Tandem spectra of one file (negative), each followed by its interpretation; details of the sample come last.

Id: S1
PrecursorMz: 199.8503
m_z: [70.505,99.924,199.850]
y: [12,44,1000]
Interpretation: Reads as inorganic or metal-containing ion. A better scan would help confirm this. Eluted at 3.2 min. Collision energy 21.5.

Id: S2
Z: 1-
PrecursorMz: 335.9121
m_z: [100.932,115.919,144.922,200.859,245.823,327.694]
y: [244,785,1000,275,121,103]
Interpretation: Reads as inorganic or metal-containing ion. Eluted at 3.2 min. Collision energy 21.5.

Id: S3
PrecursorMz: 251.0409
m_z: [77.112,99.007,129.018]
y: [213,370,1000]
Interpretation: The ion is C8H11O9-. A better scan would help confirm this. Some main peaks are unassigned, so the spectrum may be mixed. Eluted at 3.2 min. Collision energy 21.5.

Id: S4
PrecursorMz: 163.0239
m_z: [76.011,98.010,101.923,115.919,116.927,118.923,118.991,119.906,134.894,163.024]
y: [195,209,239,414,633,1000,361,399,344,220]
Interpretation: Reads as inorganic or metal-containing ion. Eluted at 3.2 min. Collision energy 21.5.

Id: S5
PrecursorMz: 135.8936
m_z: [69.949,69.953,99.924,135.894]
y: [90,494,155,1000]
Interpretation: Reads as inorganic or metal-containing ion. A better scan would help confirm this. Eluted at 3.2 min. Collision energy 21.5.

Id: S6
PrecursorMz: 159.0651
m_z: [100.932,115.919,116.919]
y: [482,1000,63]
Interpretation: Reads as inorganic or metal-containing ion. The spectrum may be mixed. Eluted at 3.2 min. Collision energy 21.5.

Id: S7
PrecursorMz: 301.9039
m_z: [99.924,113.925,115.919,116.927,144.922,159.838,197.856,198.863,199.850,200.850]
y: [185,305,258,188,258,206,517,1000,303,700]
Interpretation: Reads as inorganic or metal-containing ion. Eluted at 3.2 min. Collision energy 21.5.

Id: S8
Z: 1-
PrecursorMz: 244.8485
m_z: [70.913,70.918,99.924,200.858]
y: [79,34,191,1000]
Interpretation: Reads as inorganic or metal-containing ion. A better scan would help confirm this. Eluted at 3.2 min. Collision energy 21.5.

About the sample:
Organism: Solanum lycopersicum
Acquired on: Thermo Q Exactive Plus Orbitrap
Extract: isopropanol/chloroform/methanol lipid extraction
Material: roots
Method: C30 reversed phase, negative mode
Strain: Moneymaker
Treatment: hypoxia (48 h waterlogging)
Title: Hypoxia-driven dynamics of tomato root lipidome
